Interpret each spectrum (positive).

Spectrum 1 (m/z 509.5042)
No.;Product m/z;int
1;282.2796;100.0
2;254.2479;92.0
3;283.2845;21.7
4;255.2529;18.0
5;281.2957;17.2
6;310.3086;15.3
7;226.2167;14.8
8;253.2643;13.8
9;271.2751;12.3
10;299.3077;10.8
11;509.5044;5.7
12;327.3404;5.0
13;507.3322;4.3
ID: Tentatively N-[2-(tetradecanoylamino)ethyl]hexadecanamide, CCCCCCCCCCCCCCCC(=O)NCCNC(=O)CCCCCCCCCCCCC or a related isomer (C32H64N2O2, [M+H]+). Class: Fatty Acyls. RT 643 s.
Ranked candidates for C32H64N2O2 [M+H]+: N-[2-(tetradecanoylamino)ethyl]hexadecanamide, CCCCCCCCCCCCCCCC(=O)NCCNC(=O)CCCCCCCCCCCCC: 0.50; none of these: 0.50
Fragment ions: 226.2167: C14H28NO+; 253.2643: C16H33N2+; 254.2479: C16H32NO+; 271.2751: C16H35N2O+; 281.2957: C18H37N2+; 282.2796: C18H36NO+; 509.5044: precursor

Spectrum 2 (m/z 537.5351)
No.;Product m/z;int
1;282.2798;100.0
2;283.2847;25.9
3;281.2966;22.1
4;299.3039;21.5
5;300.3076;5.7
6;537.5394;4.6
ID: Tentatively N-[2-(hexadecanoylamino)ethyl]hexadecanamide, CCCCCCCCCCCCCCCC(=O)NCCNC(=O)CCCCCCCCCCCCCCC or a related isomer (C34H68N2O2, [M+H]+). This scan alone may not settle the call. RT 691 s.
Ranked candidates for C34H68N2O2 [M+H]+: N-[2-(hexadecanoylamino)ethyl]hexadecanamide, CCCCCCCCCCCCCCCC(=O)NCCNC(=O)CCCCCCCCCCCCCCC: 0.56; none of these: 0.44
Fragment ions: 282.2798: C18H36NO+; 537.5394: precursor

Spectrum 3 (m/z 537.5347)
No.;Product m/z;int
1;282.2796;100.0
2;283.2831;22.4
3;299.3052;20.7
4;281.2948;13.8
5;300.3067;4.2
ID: Tentatively N-[2-(hexadecanoylamino)ethyl]hexadecanamide, CCCCCCCCCCCCCCCC(=O)NCCNC(=O)CCCCCCCCCCCCCCC or a related isomer (C34H68N2O2, [M+H]+). RT 692 s.
Ranked candidates for C34H68N2O2 [M+H]+: N-[2-(hexadecanoylamino)ethyl]hexadecanamide, CCCCCCCCCCCCCCCC(=O)NCCNC(=O)CCCCCCCCCCCCCCC: 0.68; none of these: 0.32
Fragment ions: 281.2948: C18H37N2+; 282.2796: C18H36NO+; 299.3052: C18H39N2O+

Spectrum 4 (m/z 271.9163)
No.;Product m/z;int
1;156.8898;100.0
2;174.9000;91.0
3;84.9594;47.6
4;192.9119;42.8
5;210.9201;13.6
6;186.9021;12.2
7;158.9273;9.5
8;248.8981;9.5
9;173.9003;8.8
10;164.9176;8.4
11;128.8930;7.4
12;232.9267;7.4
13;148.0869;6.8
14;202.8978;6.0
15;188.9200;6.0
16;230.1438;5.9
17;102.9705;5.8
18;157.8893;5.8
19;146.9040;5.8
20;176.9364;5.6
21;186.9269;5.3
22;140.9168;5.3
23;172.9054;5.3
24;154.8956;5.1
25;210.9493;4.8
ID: Likely inorganic or metal-containing ion. RT 741 s.

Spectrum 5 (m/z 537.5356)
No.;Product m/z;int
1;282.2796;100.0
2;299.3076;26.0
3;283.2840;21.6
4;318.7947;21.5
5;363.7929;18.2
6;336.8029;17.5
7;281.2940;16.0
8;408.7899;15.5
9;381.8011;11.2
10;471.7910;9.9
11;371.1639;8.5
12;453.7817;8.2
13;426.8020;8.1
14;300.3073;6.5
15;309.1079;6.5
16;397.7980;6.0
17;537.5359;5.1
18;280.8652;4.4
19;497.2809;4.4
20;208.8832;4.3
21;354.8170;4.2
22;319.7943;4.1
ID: Tentatively N-[2-(hexadecanoylamino)ethyl]hexadecanamide, CCCCCCCCCCCCCCCC(=O)NCCNC(=O)CCCCCCCCCCCCCCC or a related isomer (C34H68N2O2, [M+H]+). RT 645 s.

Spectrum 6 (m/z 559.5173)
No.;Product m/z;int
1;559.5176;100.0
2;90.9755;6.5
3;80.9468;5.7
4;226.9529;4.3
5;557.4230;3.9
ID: Likely inorganic or metal-containing ion. RT 724 s.

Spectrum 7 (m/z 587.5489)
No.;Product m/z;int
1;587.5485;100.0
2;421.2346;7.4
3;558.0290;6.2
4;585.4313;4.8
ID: Composition C36H72N2NaO2+; not identified further. Another ion of the same compound would help confirm this. RT 637 s.

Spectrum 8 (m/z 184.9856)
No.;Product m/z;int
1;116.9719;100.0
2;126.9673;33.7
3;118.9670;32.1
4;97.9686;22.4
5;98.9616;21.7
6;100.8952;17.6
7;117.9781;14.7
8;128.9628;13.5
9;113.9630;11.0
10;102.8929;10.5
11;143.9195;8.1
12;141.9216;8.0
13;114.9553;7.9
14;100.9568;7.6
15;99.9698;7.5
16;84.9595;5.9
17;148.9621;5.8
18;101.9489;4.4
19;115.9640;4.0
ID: Likely inorganic or metal-containing ion. RT 735 s.

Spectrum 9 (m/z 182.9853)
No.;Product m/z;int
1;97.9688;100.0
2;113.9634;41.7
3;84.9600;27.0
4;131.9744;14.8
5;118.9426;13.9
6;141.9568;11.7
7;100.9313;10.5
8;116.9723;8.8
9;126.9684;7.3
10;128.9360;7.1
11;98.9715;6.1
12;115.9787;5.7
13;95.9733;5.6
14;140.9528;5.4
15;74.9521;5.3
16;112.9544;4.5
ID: Likely inorganic or metal-containing ion. RT 747 s.

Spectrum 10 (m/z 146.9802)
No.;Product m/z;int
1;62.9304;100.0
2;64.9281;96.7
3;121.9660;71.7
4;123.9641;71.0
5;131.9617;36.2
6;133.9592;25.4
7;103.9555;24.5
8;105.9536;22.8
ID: Likely inorganic or metal-containing ion. RT 727 s.

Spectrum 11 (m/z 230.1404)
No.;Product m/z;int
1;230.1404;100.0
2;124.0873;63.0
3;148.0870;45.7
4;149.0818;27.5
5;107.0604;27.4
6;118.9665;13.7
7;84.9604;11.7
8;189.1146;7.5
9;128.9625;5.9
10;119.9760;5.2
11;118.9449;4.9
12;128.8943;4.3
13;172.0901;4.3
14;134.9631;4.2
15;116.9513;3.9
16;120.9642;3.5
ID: Best ion formula, uncertain: C12H16N5+. This scan alone may not settle the call. RT 736 s.
Fragment ions: 107.0604: C6H7N2+; 124.0873: C6H10N3+; 148.0870: C8H10N3+ (loss of C4H6N2); 149.0818: C7H9N4+ (loss of C5H7N); 230.1404: precursor

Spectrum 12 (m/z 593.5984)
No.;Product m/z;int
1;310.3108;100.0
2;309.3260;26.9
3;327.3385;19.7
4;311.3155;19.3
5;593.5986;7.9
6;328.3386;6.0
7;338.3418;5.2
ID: Likely CCCCCCCCCCCCCCCCCC(=O)NCCNC(=O)CCCCCCCCCCCCCCCCC or a close isomer (C38H76N2O2, [M+H]+). Class: Fatty Acyls. RT 724 s.
Ranked candidates for C38H76N2O2 [M+H]+: CCCCCCCCCCCCCCCCCC(=O)NCCNC(=O)CCCCCCCCCCCCCCCCC: 0.75; none of these: 0.25
Fragment ions: 309.3260: C20H41N2+; 310.3108: C20H40NO+; 327.3385: C20H43N2O+; 338.3418: C22H44NO+; 593.5986: precursor

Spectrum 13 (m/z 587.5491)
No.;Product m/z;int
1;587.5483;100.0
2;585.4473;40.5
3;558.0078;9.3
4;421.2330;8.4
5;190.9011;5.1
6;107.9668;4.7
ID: Likely inorganic or metal-containing ion. This scan alone may not settle the call. RT 663 s.

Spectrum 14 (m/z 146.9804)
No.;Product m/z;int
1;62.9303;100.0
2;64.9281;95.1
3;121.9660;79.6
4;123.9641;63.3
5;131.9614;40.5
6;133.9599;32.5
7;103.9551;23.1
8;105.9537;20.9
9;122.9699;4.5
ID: Likely inorganic or metal-containing ion. RT 728 s.

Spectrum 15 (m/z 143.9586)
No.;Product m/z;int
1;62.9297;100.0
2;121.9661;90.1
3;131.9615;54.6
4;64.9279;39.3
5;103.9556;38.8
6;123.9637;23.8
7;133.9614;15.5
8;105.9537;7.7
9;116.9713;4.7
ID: Likely inorganic or metal-containing ion. RT 695 s.

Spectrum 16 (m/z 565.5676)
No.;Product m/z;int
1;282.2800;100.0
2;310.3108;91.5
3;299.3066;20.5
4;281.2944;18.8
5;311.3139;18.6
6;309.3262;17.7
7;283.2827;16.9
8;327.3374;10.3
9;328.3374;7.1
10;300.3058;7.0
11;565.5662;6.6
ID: Likely N-[2-(hexadecanoylamino)ethyl]octadecanamide, CCCCCCCCCCCCCCCCCC(=O)NCCNC(=O)CCCCCCCCCCCCCCC or a close isomer (C36H72N2O2, [M+H]+). Class: Fatty Acyls. RT 635 s.
Ranked candidates for C36H72N2O2 [M+H]+: N-[2-(hexadecanoylamino)ethyl]octadecanamide, CCCCCCCCCCCCCCCCCC(=O)NCCNC(=O)CCCCCCCCCCCCCCC: 0.73; none of these: 0.27
Fragment ions: 281.2944: C18H37N2+; 282.2800: C18H36NO+; 299.3066: C18H39N2O+; 309.3262: C20H41N2+; 310.3108: C20H40NO+; 327.3374: C20H43N2O+; 565.5662: precursor

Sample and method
Sample origin: Acinonyx jubatus
Instrument: maXis
Extract: 50% methanol
Treatment: diet transition phase 2
Method: C18 UHPLC, maXis Q-TOF, positive mode
Material: feces
Project: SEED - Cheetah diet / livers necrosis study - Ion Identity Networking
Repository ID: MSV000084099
